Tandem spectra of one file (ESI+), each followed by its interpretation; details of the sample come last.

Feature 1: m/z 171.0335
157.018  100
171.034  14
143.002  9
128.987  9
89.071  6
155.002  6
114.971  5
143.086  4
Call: Probably not a sample metabolite as such: calcium adduct ion, CaC7H10NNa+. Retention 1545 s.

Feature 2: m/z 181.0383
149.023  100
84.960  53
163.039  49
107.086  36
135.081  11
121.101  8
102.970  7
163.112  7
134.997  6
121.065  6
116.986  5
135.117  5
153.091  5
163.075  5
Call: Probably not a sample metabolite as such: calcium adduct ion, CaC4H13O5+. Retention 1545 s.

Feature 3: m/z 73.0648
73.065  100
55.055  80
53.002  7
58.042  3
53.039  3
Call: Likely formula C4H8O ([M+H]+, ion C4H9O+). Class: Organooxygen compounds. Retention 1547 s.
Possible structures for C4H8O [M+H]+ (probability): 47% Butanone, CCC(C)=O; 11% 2-methylpropanal, CC(C)C=O; 42% something else
Peak assignments: 55.055 C4H7+ (H2O lost); 73.065 C4H9O+ (precursor)

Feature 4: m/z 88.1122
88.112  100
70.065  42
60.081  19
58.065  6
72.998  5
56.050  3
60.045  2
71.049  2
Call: Likely formula C5H13N ([M+H]+, ion C5H14N+). Retention 1547 s.

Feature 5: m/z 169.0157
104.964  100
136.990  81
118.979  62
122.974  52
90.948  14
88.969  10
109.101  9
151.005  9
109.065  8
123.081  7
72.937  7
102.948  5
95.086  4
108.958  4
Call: Probably not a sample metabolite as such: iron adduct ion, FeC3H13O4+. Retention 1547 s.

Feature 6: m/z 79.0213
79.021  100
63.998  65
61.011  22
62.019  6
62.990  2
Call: Best structure, with high confidence: Dimethyl sulfoxide, C[S+](C)[O-] (C2H6OS, [M+H]+). Retention 1548 s.
Possible structures for C2H6OS [M+H]+ (probability): 90% Dimethyl sulfoxide, C[S+](C)[O-]; 10% something else
Peak assignments: 61.011 C2H5S+ (H2O lost); 79.021 C2H7OS+ (precursor)

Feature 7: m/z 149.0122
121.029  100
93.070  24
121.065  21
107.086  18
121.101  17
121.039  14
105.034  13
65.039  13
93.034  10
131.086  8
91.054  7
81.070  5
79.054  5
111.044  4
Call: Unknown. Retention 1553 s.

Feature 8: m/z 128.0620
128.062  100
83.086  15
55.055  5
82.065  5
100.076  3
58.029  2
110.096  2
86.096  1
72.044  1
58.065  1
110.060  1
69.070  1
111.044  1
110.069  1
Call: Not annotated. Retention 1554 s.

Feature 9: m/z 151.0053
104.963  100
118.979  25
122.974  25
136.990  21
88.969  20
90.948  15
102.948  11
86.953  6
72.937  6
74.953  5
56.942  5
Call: Likely inorganic or metal-containing ion. Retention 1555 s.

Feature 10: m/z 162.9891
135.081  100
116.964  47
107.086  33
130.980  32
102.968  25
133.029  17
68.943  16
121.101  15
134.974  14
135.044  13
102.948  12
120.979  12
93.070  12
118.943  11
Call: Likely inorganic or metal-containing ion. This scan alone may not settle the call. Retention 1555 s.

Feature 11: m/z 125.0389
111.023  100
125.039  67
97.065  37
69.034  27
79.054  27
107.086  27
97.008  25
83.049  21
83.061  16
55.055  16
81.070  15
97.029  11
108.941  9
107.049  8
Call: Mass differences fit C2H4 to 97.008. Retention 1556 s.

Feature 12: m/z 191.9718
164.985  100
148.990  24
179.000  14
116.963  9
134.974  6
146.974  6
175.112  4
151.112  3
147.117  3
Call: Likely inorganic or metal-containing ion. Retention 1557 s.

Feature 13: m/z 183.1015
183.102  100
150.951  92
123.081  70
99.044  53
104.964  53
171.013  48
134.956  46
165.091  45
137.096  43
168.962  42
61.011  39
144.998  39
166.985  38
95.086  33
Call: Likely formula C10H14O3 ([M+H]+, ion C10H15O3+). Retention 1557 s.

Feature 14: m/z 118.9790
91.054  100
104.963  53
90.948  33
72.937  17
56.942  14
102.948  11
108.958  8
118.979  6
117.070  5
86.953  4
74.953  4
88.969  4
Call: Mass differences fit C2H4 to 90.948, C2H6O to 72.937. Retention 1558 s.

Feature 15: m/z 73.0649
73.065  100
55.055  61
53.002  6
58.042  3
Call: Likely formula C4H8O ([M+H]+, ion C4H9O+). Retention 1558 s.
Possible structures for C4H8O [M+H]+ (probability): 18% Tetrahydrofuran, C1CCOC1; 8% Butanone, CCC(C)=O; 6% 2-methylpropanal, CC(C)C=O; 3% Cyclobutanol, OC1CCC1; 65% something else
Peak assignments: 55.055 C4H7+ (H2O lost); 73.065 C4H9O+ (precursor)

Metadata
Instrument: Q Exactive HF
Study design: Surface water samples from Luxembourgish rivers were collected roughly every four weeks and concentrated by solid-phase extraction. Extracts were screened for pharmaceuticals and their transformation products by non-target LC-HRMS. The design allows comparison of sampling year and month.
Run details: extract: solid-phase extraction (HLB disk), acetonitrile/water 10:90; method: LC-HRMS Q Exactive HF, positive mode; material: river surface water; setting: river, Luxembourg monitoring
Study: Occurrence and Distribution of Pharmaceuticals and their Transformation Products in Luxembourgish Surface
